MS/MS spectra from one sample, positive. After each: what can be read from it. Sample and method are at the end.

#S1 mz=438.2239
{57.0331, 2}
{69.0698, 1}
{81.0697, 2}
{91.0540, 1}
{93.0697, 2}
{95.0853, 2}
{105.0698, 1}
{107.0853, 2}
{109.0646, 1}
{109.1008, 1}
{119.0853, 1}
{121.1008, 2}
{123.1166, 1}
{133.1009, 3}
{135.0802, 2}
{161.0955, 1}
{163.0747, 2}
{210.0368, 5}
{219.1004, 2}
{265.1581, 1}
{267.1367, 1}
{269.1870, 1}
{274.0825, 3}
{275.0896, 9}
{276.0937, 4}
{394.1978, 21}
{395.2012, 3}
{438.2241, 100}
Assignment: Likely formula C24H33NO5 ([M+Na]+, ion C24H33NNaO5+). This scan alone may not settle the call. Estimated probability 0.87. Elutes at 5.0 min.
Peak assignments: 438.2241 C24H33NNaO5+ (precursor) | 394.1978 C22H29NNaO4+ | 274.0825 C15H14O5+• | 269.1870 C17H26NaO+ | 267.1367 C18H19O2+ | 265.1581 C19H21O+ | 219.1004 C13H15O3+ | 210.0368 C7H9NNaO5+ | 163.0747 C10H11O2+ | 161.0955 C11H13O+ | 135.0802 C9H11O+ | 133.1009 C10H13+ | 123.1166 C9H15+ | 119.0853 C9H11+ | 109.1008 C8H13+ | 109.0646 C7H9O+ | 107.0853 C8H11+ | 105.0698 C8H9+ | 95.0853 C7H11+ | 93.0697 C7H9+ | 91.0540 C7H7+ | 81.0697 C6H9+ | 69.0698 C5H9+ | 57.0331 C3H5O+

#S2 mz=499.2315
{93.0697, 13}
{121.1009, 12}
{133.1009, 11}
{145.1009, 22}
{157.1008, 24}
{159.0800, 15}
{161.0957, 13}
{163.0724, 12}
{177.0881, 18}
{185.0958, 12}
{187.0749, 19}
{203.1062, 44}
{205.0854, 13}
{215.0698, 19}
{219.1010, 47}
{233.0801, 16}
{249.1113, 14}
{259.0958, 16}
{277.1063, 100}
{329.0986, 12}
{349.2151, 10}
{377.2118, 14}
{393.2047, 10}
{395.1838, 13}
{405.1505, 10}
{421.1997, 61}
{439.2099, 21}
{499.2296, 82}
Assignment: Best ion formula, uncertain: C28H35O8+. This scan alone may not settle the call. Estimated probability 0.80. Elutes at 5.0 min.
Peak assignments: 499.2296 C28H35O8+ (precursor) | 439.2099 C26H31O6+ | 421.1997 C26H29O5+ | 395.1838 C24H27O5+ | 393.2047 C25H29O4+ | 349.2151 C24H29O2+ | 277.1063 C15H17O5+ | 259.0958 C15H15O4+ | 249.1113 C14H17O4+ | 233.0801 C13H13O4+ | 219.1010 C13H15O3+ | 215.0698 C13H11O3+ | 205.0854 C12H13O3+ | 203.1062 C13H15O2+ | 187.0749 C12H11O2+ | 185.0958 C13H13O+ | 161.0957 C11H13O+ | 159.0800 C11H11O+ | 157.1008 C12H13+ | 145.1009 C11H13+ | 133.1009 C10H13+ | 93.0697 C7H9+

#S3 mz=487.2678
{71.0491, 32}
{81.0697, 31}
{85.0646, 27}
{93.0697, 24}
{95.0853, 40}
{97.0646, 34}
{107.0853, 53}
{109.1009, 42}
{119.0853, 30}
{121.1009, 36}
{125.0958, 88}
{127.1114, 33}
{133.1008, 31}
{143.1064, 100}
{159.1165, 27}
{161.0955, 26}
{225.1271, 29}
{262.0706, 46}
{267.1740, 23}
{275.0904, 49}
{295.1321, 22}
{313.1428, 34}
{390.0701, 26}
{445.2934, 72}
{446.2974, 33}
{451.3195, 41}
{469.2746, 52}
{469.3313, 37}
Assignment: Best ion formula, uncertain: C28H39O7+. Estimated probability 0.86. Elutes at 5.0 min.
Peak assignments: 313.1428 C19H21O4+ | 295.1321 C19H19O3+ | 275.0904 C15H15O5+ | 267.1740 C19H23O+ | 225.1271 C16H17O+ | 161.0955 C11H13O+ | 159.1165 C12H15+ | 143.1064 C8H15O2+ | 133.1008 C10H13+ | 127.1114 C8H15O+ | 125.0958 C8H13O+ | 119.0853 C9H11+ | 109.1009 C8H13+ | 107.0853 C8H11+ | 97.0646 C6H9O+ | 95.0853 C7H11+ | 93.0697 C7H9+ | 85.0646 C5H9O+ | 81.0697 C6H9+ | 71.0491 C4H7O+

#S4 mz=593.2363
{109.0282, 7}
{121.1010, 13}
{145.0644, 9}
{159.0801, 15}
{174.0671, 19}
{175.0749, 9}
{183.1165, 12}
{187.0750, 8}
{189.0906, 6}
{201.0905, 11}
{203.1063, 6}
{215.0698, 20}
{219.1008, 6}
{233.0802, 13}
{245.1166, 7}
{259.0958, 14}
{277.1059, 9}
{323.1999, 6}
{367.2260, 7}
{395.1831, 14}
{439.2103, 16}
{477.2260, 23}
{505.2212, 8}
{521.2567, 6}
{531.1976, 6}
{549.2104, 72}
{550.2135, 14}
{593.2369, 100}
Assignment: Formula candidates: C33H37O10+ (90% of fragment height). Assuming C33H37O10+: fragments: 549.2104 C31H33O9+, 505.2212 C30H33O7+, 477.2260 C29H33O6+, 439.2103 C26H31O6+, 367.2260 C24H31O3+, 323.1999 C22H27O2+, 277.1059 C15H17O5+, 259.0958 C15H15O4+, 245.1166 C15H17O3+, 233.0802 C13H13O4+, 219.1008 C13H15O3+, 215.0698 C13H11O3+, 203.1063 C13H15O2+, 201.0905 C13H13O2+, 189.0906 C12H13O2+, 187.0750 C12H11O2+, 183.1165 C14H15+, 175.0749 C11H11O2+, 159.0801 C11H11O+, 145.0644 C10H9O+, 109.0282 C6H5O2+. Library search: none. Elutes at 5.1 min.

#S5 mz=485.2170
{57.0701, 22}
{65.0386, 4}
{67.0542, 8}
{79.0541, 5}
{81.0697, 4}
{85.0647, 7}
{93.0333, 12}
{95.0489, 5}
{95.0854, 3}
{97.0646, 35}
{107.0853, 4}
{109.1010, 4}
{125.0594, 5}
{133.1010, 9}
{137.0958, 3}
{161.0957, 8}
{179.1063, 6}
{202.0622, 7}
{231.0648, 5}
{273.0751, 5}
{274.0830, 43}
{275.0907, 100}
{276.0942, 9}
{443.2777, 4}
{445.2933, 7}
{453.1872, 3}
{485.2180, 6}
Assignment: Likely formula C27H32O8 ([M+H]+, ion C27H33O8+). Estimated probability 0.82. Elutes at 5.1 min.
Peak assignments: 485.2180 C27H33O8+ (precursor) | 275.0907 C15H15O5+ | 274.0830 C15H14O5+• | 273.0751 C15H13O5+ | 231.0648 C13H11O4+ | 179.1063 C11H15O2+ | 161.0957 C11H13O+ | 133.1010 C10H13+ | 125.0594 C7H9O2+ | 97.0646 C6H9O+ | 95.0489 C6H7O+ | 93.0333 C6H5O+ | 85.0647 C5H9O+ | 81.0697 C6H9+ | 79.0541 C6H7+ | 67.0542 C5H7+ | 65.0386 C5H5+ | 57.0701 C4H9+

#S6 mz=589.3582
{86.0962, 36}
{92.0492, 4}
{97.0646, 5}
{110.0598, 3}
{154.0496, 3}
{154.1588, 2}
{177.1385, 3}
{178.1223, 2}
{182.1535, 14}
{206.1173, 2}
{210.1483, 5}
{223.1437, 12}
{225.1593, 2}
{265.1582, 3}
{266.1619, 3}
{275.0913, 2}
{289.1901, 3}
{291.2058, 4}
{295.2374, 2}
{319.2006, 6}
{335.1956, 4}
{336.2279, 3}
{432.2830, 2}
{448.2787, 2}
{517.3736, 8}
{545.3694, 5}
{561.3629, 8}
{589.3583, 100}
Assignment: Likely formula C31H48N4O7 ([M+H]+, ion C31H49N4O7+). Estimated probability 0.75. Elutes at 5.1 min.
Peak assignments: 589.3583 C31H49N4O7+ (precursor) | 561.3629 C30H49N4O6+ | 545.3694 C30H49N4O5+ | 517.3736 C29H49N4O4+ | 448.2787 C24H38N3O5+ | 336.2279 C18H30N3O3+ | 335.1956 C18H27N2O4+ | 319.2006 C18H27N2O3+ | 295.2374 C17H31N2O2+ | 291.2058 C17H27N2O2+ | 289.1901 C17H25N2O2+ | 265.1582 C19H21O+ | 225.1593 C12H21N2O2+ | 223.1437 C12H19N2O2+ | 210.1483 C12H20NO2+ | 206.1173 C12H16NO2+ | 182.1535 C11H20NO+ | 178.1223 C11H16NO+ | 177.1385 C11H17N2+ | 154.1588 C10H20N+ | 154.0496 C7H8NO3+ | 110.0598 C6H8NO+ | 97.0646 C6H9O+ | 92.0492 C6H6N+ | 86.0962 C5H12N+

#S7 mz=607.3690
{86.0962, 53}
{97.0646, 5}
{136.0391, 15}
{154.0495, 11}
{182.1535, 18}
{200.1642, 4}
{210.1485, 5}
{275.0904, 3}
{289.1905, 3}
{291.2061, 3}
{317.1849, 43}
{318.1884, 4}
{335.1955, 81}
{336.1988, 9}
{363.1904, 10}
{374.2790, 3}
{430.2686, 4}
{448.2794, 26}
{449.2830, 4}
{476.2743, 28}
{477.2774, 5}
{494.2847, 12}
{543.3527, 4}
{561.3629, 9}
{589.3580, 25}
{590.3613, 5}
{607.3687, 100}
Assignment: Likely formula C31H50N4O8 ([M+H]+, ion C31H51N4O8+). Estimated probability 0.87. Elutes at 5.1 min.
Peak assignments: 607.3687 C31H51N4O8+ (precursor) | 589.3580 C31H49N4O7+ | 561.3629 C30H49N4O6+ | 543.3527 C30H47N4O5+ | 494.2847 C25H40N3O7+ | 476.2743 C25H38N3O6+ | 448.2794 C24H38N3O5+ | 430.2686 C24H36N3O4+ | 363.1904 C19H27N2O5+ | 335.1955 C18H27N2O4+ | 317.1849 C18H25N2O3+ | 210.1485 C12H20NO2+ | 200.1642 C11H22NO2+ | 182.1535 C11H20NO+ | 154.0495 C7H8NO3+ | 136.0391 C7H6NO2+ | 97.0646 C6H9O+ | 86.0962 C5H12N+

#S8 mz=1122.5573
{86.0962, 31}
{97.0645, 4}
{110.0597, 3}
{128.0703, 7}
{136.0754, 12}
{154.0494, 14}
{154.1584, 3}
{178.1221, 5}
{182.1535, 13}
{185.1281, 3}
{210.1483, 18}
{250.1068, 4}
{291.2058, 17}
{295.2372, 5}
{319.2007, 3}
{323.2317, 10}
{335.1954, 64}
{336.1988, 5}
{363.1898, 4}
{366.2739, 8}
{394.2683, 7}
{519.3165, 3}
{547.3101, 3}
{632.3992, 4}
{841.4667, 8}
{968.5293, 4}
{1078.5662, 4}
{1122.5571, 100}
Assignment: Small ions: 154.0494 C7H8NO3+, 136.0754 C8H10NO+, 128.0703 C6H10NO2+, 110.0597 C6H8NO+, 97.0645 C6H9O+, 86.0962 C5H12N+. Commonly read as 136.0754 (tyrosine immonium), 86.0962 (leucine or isoleucine immonium), though other structures fit. No formula scored well. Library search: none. Elutes at 5.1 min.

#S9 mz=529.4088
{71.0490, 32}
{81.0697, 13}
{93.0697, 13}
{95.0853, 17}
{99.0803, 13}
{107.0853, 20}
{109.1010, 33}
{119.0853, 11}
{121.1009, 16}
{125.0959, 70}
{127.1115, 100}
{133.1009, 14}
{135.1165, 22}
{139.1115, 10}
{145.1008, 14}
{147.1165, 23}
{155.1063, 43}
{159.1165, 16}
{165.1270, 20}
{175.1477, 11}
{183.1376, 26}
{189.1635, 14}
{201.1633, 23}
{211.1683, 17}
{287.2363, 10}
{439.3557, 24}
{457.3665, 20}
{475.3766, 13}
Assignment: Likely formula C30H56O7 ([M+H]+, ion C30H57O7+). Estimated probability 0.77. Elutes at 5.1 min.
Peak assignments: 475.3766 C30H51O4+ | 457.3665 C30H49O3+ | 439.3557 C30H47O2+ | 287.2363 C20H31O+ | 211.1683 C13H23O2+ | 201.1633 C15H21+ | 189.1635 C14H21+ | 183.1376 C11H19O2+ | 175.1477 C13H19+ | 165.1270 C11H17O+ | 159.1165 C12H15+ | 155.1063 C9H15O2+ | 147.1165 C11H15+ | 145.1008 C11H13+ | 139.1115 C9H15O+ | 135.1165 C10H15+ | 133.1009 C10H13+ | 127.1115 C8H15O+ | 125.0959 C8H13O+ | 119.0853 C9H11+ | 109.1010 C8H13+ | 107.0853 C8H11+ | 99.0803 C6H11O+ | 95.0853 C7H11+ | 93.0697 C7H9+ | 81.0697 C6H9+ | 71.0490 C4H7O+

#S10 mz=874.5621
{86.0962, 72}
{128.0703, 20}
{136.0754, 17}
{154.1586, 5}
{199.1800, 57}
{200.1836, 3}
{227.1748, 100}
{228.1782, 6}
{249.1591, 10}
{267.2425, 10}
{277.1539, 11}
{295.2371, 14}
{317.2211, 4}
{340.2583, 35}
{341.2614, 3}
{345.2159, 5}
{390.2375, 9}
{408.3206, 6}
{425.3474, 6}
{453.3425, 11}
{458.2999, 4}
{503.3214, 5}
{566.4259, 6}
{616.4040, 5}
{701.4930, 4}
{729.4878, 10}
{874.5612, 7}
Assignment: Best ion formula, uncertain: C45H76N7O10+. Estimated probability 0.56. Elutes at 5.1 min.
Peak assignments: 874.5612 C45H76N7O10+ (precursor) | 729.4878 C39H65N6O7+ | 425.3474 C23H45N4O3+ | 408.3206 C23H42N3O3+ | 390.2375 C21H32N3O4+ | 345.2159 C20H29N2O3+ | 340.2583 C18H34N3O3+ | 295.2371 C17H31N2O2+ | 277.1539 C15H21N2O3+ | 267.2425 C16H31N2O+ | 249.1591 C14H21N2O2+ | 227.1748 C12H23N2O2+ | 199.1800 C11H23N2O+ | 154.1586 C10H20N+ | 136.0754 C8H10NO+ | 128.0703 C6H10NO2+ | 86.0962 C5H12N+

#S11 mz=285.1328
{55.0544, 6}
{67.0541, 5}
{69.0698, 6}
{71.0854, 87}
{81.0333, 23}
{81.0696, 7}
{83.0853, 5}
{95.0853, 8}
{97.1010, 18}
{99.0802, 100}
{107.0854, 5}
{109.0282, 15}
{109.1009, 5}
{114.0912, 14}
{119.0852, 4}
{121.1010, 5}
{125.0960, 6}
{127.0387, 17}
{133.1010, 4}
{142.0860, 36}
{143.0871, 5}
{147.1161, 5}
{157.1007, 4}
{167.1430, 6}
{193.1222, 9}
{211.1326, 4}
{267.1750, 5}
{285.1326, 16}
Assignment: Best ion formula, uncertain: C14H21O6+. This scan alone may not settle the call. Estimated probability 0.80. Elutes at 5.2 min.
Peak assignments: 285.1326 C14H21O6+ (precursor) | 211.1326 C12H19O3+ | 193.1222 C12H17O2+ | 167.1430 C11H19O+ | 147.1161 C11H15+ | 133.1010 C10H13+ | 127.0387 C6H7O3+ | 125.0960 C8H13O+ | 109.1009 C8H13+ | 109.0282 C6H5O2+ | 107.0854 C8H11+ | 99.0802 C6H11O+ | 97.1010 C7H13+ | 95.0853 C7H11+ | 83.0853 C6H11+ | 81.0696 C6H9+ | 81.0333 C5H5O+ | 71.0854 C5H11+ | 69.0698 C5H9+ | 67.0541 C5H7+ | 55.0544 C4H7+

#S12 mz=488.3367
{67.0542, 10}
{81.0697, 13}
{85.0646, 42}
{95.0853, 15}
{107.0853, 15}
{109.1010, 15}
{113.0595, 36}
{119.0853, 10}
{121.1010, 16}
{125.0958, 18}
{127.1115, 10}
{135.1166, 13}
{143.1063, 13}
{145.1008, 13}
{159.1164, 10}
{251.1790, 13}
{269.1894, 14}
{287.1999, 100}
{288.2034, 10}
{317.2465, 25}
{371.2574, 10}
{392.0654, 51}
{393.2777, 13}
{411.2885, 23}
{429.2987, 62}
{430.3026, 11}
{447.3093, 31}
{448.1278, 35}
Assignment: Best ion formula, uncertain: C29H46NO5+. This ion alone may not settle the call. Estimated probability 0.80. Elutes at 5.2 min.
Peak assignments: 447.3093 C27H43O5+ | 429.2987 C27H41O4+ | 411.2885 C27H39O3+ | 393.2777 C27H37O2+ | 371.2574 C24H35O3+ | 317.2465 C21H33O2+ | 287.1999 C19H27O2+ | 269.1894 C19H25O+ | 251.1790 C19H23+ | 159.1164 C12H15+ | 145.1008 C11H13+ | 143.1063 C8H15O2+ | 135.1166 C10H15+ | 127.1115 C8H15O+ | 125.0958 C8H13O+ | 119.0853 C9H11+ | 113.0595 C6H9O2+ | 109.1010 C8H13+ | 107.0853 C8H11+ | 95.0853 C7H11+ | 85.0646 C5H9O+ | 81.0697 C6H9+ | 67.0542 C5H7+

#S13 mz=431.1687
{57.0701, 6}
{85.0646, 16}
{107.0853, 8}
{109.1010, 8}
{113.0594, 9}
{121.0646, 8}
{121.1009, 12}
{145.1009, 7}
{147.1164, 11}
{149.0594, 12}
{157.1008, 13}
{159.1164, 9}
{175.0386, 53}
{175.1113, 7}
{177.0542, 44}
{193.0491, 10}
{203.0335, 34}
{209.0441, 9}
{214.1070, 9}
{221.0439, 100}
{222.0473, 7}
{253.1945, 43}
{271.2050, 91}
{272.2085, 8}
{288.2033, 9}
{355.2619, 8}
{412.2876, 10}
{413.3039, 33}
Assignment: Likely formula C23H26O8 ([M+H]+, ion C23H27O8+). Estimated probability 0.74. Elutes at 5.2 min.
Peak assignments: 253.1945 C19H25+ | 221.0439 C11H9O5+ | 209.0441 C10H9O5+ | 203.0335 C11H7O4+ | 193.0491 C10H9O4+ | 177.0542 C10H9O3+ | 175.1113 C12H15O+ | 175.0386 C10H7O3+ | 159.1164 C12H15+ | 157.1008 C12H13+ | 149.0594 C9H9O2+ | 147.1164 C11H15+ | 145.1009 C11H13+ | 121.0646 C8H9O+ | 113.0594 C6H9O2+ | 109.1010 C8H13+ | 107.0853 C8H11+ | 85.0646 C5H9O+ | 57.0701 C4H9+

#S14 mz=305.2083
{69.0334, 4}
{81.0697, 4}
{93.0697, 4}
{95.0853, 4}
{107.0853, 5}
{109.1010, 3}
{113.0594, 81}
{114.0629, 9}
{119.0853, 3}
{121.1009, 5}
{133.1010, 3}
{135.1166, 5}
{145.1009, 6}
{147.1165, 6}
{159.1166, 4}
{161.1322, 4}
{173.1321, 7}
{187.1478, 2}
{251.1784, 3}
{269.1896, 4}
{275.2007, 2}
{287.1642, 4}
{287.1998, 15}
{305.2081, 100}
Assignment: Small ions: 135.1166 C10H15+, 113.0594 C6H9O2+, 107.0853 C8H11+, 81.0697 C6H9+. Formula candidates: C17H30NaO3+ (74% of fragment height). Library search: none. Elutes at 5.2 min.

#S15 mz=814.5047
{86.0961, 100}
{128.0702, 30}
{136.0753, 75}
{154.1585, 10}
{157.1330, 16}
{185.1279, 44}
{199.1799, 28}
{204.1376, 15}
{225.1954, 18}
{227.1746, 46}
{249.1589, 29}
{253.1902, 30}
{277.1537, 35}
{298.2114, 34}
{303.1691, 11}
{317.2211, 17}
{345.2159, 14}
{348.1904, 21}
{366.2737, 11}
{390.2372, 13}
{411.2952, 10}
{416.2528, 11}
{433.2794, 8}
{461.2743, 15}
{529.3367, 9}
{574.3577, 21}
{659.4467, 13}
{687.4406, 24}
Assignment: Small ions: 157.1330 C8H17N2O+, 154.1585 C10H20N+, 136.0753 C8H10NO+, 128.0702 C6H10NO2+, 86.0961 C5H12N+. Commonly read as 136.0753 (tyrosine immonium), 86.0961 (leucine or isoleucine immonium), though other structures fit. No formula scored well. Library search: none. Elutes at 5.3 min.

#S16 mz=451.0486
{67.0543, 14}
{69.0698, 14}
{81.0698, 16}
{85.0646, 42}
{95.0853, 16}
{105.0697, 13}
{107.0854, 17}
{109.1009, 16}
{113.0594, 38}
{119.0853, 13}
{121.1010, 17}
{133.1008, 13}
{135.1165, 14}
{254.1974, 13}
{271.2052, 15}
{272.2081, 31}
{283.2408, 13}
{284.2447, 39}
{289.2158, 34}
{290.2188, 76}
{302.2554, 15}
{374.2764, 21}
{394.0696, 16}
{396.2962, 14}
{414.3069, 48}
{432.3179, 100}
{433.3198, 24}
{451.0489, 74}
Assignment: Small ions: 135.1165 C10H15+, 133.1008 C10H13+, 119.0853 C9H11+, 113.0594 C6H9O2+, 109.1009 C8H13+, 107.0854 C8H11+, 105.0697 C8H9+, 95.0853 C7H11+, 85.0646 C5H9O+, 81.0698 C6H9+, 69.0698 C5H9+, 67.0543 C5H7+. No formula scored well. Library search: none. Elutes at 5.3 min.

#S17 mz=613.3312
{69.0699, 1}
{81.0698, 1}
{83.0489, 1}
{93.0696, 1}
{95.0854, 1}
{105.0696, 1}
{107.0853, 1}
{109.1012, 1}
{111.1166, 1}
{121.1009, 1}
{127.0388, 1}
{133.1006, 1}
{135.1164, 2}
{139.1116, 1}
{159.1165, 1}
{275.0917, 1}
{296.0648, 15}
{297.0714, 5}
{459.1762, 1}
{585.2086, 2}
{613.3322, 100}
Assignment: Likely formula C33H50O9 ([M+Na]+, ion C33H50NaO9+). This ion alone may not settle the call. Estimated probability 0.74. Elutes at 5.3 min.
Peak assignments: 613.3322 C33H50NaO9+ (precursor) | 296.0648 C15H13NaO5+• | 275.0917 C15H15O5+ | 159.1165 C12H15+ | 139.1116 C9H15O+ | 135.1164 C10H15+ | 127.0388 C6H7O3+ | 109.1012 C8H13+ | 107.0853 C8H11+ | 95.0854 C7H11+ | 93.0696 C7H9+ | 81.0698 C6H9+ | 69.0699 C5H9+

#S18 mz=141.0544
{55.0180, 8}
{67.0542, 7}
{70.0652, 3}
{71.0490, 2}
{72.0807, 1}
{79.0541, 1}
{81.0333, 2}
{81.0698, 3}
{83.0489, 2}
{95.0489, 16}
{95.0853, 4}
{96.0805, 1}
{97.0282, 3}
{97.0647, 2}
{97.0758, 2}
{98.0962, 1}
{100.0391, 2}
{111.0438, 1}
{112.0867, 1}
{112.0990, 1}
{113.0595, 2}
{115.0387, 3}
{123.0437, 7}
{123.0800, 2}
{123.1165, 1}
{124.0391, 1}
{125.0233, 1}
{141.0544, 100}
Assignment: Neutral losses: H2O to 123.0437, CO to 113.0595, CH2O2 to 95.0489, C2H2O3 to 67.0542. Small ions: 125.0233 C6H5O3+, 123.0437 C7H7O2+, 115.0387 C5H7O3+, 113.0595 C6H9O2+, 111.0438 C6H7O2+, 100.0391 C4H6NO2+, 97.0647 C6H9O+, 97.0282 C5H5O2+, 95.0489 C6H7O+, 83.0489 C5H7O+, 81.0698 C6H9+, 81.0333 C5H5O+, 79.0541 C6H7+, 71.0490 C4H7O+, 67.0542 C5H7+, 55.0180 C3H3O+. No formula scored well. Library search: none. Elutes at 5.3 min.

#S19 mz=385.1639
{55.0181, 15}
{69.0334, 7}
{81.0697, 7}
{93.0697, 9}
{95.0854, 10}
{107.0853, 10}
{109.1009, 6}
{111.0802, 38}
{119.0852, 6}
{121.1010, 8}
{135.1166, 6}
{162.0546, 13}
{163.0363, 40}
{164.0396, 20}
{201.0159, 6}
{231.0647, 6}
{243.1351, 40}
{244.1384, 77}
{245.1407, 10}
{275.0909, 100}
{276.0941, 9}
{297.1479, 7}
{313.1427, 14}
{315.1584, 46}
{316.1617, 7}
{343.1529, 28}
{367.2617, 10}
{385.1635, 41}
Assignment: The ion is C22H25O6+. This scan alone may not settle the call. Estimated probability 0.92. Elutes at 5.3 min.
Peak assignments: 385.1635 C22H25O6+ (precursor) | 343.1529 C20H23O5+ | 315.1584 C19H23O4+ | 313.1427 C19H21O4+ | 297.1479 C19H21O3+ | 275.0909 C15H15O5+ | 231.0647 C13H11O4+ | 135.1166 C10H15+ | 119.0852 C9H11+ | 111.0802 C7H11O+ | 109.1009 C8H13+ | 107.0853 C8H11+ | 95.0854 C7H11+ | 93.0697 C7H9+ | 81.0697 C6H9+ | 69.0334 C4H5O+ | 55.0181 C3H3O+

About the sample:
Sample origin: Alternaria
MS platform: Q Exactive
Study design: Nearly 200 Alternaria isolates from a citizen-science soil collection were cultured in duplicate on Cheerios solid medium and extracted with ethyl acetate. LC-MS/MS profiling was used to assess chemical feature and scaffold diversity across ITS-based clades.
Time: 3 weeks
Method: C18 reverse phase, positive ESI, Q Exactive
Extract: ethyl acetate
Material: fungal culture extract
Dataset: Chemical and Genetic Fungal Diversity
MassIVE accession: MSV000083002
